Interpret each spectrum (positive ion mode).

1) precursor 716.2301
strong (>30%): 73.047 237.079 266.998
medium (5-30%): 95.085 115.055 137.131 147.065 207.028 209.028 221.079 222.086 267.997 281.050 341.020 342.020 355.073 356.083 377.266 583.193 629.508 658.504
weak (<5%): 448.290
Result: Likely siloxane background ion. This scan alone may not settle the call. Eluted at 10.4 min.

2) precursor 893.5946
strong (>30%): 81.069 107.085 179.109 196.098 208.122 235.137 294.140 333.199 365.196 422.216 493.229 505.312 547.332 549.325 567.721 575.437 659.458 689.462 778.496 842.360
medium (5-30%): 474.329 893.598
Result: Fragments with one fitting formula: 107.085 C8H11+, 81.069 C6H9+. Eluted at 11.3 min.

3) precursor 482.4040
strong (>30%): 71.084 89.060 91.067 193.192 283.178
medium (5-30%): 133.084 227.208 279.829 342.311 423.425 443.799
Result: Ion formula probably C25H56NO7+. This scan alone may not settle the call. Eluted at 10.2 min.

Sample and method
Sample origin: Tunicata
Acquired on: 6545 Q-TOF LC/MS
Preparation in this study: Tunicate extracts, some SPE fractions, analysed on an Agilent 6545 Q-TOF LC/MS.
Material: tunicate
Method: Agilent 6545 Q-TOF LC/MS
Title: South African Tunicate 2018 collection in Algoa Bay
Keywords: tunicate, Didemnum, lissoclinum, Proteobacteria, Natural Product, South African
